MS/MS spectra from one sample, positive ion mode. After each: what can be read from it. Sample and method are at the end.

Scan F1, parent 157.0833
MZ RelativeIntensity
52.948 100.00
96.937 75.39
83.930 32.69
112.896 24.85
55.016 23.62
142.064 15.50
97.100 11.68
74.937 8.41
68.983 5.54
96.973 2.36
Likely inorganic or metal-containing ion. (p = 0.80).

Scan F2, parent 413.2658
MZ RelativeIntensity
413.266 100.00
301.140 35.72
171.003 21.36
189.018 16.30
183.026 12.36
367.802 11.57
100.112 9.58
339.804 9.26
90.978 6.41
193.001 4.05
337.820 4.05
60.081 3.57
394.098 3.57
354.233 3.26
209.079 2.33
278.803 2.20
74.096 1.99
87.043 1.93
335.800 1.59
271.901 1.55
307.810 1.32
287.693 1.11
Tentatively Diisooctyl phthalate, CC(C)CCCCCOC(=O)c1ccccc1C(=O)OCCCCCC(C)C or a related isomer (C24H38O4, [M+Na]+).

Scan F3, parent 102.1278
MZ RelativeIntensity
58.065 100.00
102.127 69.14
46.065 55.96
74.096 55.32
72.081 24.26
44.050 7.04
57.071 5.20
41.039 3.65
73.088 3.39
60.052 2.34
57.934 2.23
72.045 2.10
[M+H]+ of C6H15N, probably Triethylamine, CCN(CC)CC. (p = 0.80).
Possible structures for C6H15N [M+H]+ (probability): Triethylamine, CCN(CC)CC 80%; none of these 20%
Peak assignments: m/z 102.127 C6H16N+ precursor; m/z 74.096 C4H12N+ loss of C2H4; m/z 72.081 C4H10N+ loss of C2H6; m/z 58.065 C3H8N+ loss of C3H8; m/z 57.071 C4H9+ loss of C2H7N; m/z 46.065 C2H8N+ loss of C4H8; m/z 44.050 C2H6N+ loss of C4H10

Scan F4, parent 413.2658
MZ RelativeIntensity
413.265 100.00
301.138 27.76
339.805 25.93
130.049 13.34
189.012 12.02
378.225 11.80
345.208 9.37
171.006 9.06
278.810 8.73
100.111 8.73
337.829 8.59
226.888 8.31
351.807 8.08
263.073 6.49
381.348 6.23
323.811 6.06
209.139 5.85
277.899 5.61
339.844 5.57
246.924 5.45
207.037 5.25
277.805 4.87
Tentative composition C24H38NaO4+.

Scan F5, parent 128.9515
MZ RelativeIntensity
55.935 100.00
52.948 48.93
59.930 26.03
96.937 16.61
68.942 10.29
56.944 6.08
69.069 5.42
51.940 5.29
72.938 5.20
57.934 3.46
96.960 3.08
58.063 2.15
Likely inorganic or metal-containing ion. (p = 0.80).

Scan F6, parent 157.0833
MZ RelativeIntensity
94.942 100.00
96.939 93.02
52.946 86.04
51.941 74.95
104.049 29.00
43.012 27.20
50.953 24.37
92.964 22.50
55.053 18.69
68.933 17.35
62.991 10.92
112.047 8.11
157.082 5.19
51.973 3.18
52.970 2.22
Likely inorganic or metal-containing ion. (p = 0.80).

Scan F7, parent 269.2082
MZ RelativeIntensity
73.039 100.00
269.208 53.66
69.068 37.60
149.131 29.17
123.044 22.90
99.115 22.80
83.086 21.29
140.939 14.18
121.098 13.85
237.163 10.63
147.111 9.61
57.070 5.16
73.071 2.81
Tentative composition C14H30NaO3+. Much of the strong signal is not assigned to this ion.

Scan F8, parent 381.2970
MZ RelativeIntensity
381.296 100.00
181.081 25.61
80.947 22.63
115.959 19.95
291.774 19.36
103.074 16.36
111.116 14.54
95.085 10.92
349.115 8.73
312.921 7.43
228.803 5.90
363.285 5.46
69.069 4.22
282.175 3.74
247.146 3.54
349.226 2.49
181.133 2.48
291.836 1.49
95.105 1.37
Mass differences fit H2O to 363.285. Fragments with one fitting formula: 111.116 C8H15+, 95.085 C7H11+. Formula: undetermined. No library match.

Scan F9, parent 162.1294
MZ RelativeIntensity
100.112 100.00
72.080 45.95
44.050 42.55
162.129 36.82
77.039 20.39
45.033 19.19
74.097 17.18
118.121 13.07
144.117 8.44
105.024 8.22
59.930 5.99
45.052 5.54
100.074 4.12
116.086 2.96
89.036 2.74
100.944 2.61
Fragments with one fitting formula: 100.112 C6H14N+, 77.039 C6H5+, 74.097 C4H12N+, 72.080 C4H10N+, 44.050 C2H6N+. Formula: undetermined. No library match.

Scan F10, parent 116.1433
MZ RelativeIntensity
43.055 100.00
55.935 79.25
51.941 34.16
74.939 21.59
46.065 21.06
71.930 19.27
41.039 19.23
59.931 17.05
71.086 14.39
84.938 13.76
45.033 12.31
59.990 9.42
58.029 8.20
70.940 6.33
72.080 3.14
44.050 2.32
Likely formula C7H17N ([M+H]+, ion C7H18N+). Much of the strong signal is not assigned to this ion.

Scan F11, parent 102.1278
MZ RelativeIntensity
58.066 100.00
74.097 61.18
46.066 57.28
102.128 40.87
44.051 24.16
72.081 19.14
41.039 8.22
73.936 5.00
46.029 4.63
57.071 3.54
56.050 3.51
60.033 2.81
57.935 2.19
[M+H]+ of C6H15N, probably Triethylamine, CCN(CC)CC. Likely class: Organonitrogen compounds. (p = 0.80).
Possible structures for C6H15N [M+H]+ (probability): Triethylamine, CCN(CC)CC 80%; none of these 20%
Peak assignments: m/z 102.128 C6H16N+ precursor; m/z 74.097 C4H12N+ loss of C2H4; m/z 72.081 C4H10N+ loss of C2H6; m/z 58.066 C3H8N+ loss of C3H8; m/z 46.066 C2H8N+ loss of C4H8; m/z 41.039 C3H5+ loss of C3H11N

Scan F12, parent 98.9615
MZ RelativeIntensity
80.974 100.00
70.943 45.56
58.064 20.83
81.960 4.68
Likely inorganic or metal-containing ion. (p = 0.80).

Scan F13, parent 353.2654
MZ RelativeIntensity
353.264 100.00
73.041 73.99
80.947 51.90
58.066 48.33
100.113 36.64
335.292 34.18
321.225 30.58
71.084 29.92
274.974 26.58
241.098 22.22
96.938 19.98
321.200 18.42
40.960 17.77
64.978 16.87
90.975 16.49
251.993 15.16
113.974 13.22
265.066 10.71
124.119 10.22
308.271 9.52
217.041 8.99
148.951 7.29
Fragments with one fitting formula: 100.113 C6H14N+, 58.066 C3H8N+. Formula: undetermined. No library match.

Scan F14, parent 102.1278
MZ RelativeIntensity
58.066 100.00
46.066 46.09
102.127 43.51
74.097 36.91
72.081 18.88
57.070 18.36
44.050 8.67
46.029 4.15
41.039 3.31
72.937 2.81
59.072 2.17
[M+H]+ of C6H15N, probably Triethylamine, CCN(CC)CC. (p = 0.80).
Possible structures for C6H15N [M+H]+ (probability): Triethylamine, CCN(CC)CC 80%; none of these 20%
Peak assignments: m/z 102.127 C6H16N+ precursor; m/z 74.097 C4H12N+ loss of C2H4; m/z 72.081 C4H10N+ loss of C2H6; m/z 58.066 C3H8N+ loss of C3H8; m/z 57.070 C4H9+ loss of C2H7N; m/z 46.066 C2H8N+ loss of C4H8; m/z 44.050 C2H6N+ loss of C4H10

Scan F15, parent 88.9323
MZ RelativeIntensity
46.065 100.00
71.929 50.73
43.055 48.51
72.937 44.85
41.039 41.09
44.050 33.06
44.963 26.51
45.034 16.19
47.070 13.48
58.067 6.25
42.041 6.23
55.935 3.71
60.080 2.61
Reads as iron adduct ion (FeHO2+). (p = 0.97).

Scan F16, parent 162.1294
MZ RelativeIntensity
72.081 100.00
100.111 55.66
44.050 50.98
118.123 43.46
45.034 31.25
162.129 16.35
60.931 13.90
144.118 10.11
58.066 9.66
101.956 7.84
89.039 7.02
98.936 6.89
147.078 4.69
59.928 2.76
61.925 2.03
Mass differences fit H2O to 144.118. Fragments with one fitting formula: 100.111 C6H14N+, 89.039 C7H5+, 72.081 C4H10N+, 58.066 C3H8N+, 44.050 C2H6N+. Formula: undetermined. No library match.

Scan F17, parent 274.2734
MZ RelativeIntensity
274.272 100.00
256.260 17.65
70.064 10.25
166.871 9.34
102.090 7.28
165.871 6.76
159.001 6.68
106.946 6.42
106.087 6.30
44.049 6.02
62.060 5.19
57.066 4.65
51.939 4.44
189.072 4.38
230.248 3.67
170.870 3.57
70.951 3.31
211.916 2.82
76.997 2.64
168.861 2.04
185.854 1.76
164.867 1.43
The ion is C16H36NO2+.

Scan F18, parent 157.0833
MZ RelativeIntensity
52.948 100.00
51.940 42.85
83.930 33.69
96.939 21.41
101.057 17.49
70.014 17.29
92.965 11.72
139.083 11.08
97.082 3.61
Likely inorganic or metal-containing ion. (p = 0.80).

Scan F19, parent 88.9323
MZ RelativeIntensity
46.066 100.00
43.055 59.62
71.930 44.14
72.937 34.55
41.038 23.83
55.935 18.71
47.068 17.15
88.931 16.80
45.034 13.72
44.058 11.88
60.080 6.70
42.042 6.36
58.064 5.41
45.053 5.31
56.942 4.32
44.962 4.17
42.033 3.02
Reads as iron adduct ion (FeHO2+). (p = 0.97).

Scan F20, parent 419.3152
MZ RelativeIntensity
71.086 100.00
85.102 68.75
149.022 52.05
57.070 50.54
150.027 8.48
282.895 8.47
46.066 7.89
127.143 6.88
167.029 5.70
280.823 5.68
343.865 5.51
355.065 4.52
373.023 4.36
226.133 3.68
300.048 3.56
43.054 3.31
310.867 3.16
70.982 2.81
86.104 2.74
Tentative composition C26H43O4+. This spectrum alone may not be enough to confirm it. (p = 0.76).
Peak assignments: m/z 85.102 C6H13+; m/z 71.086 C5H11+; m/z 57.070 C4H9+

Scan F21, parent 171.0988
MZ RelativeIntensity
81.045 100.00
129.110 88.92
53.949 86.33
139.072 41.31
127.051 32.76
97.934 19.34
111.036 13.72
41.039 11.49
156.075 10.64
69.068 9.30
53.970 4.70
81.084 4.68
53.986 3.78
Mass differences fit CH4O to 139.072. Formula: undetermined. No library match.

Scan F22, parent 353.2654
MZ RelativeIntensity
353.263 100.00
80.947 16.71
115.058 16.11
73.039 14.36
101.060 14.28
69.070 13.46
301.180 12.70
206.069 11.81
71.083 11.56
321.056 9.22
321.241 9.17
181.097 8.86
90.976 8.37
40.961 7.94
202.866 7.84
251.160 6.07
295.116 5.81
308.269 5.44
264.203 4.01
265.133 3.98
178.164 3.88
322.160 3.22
Fragments with one fitting formula: 101.060 C5H9O2+, 73.039 C2H5N2O+, 69.070 C5H9+. Formula: undetermined. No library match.

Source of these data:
Source: Homo sapiens
Acquired on: 6545 Q-TOF LC/MS
Project: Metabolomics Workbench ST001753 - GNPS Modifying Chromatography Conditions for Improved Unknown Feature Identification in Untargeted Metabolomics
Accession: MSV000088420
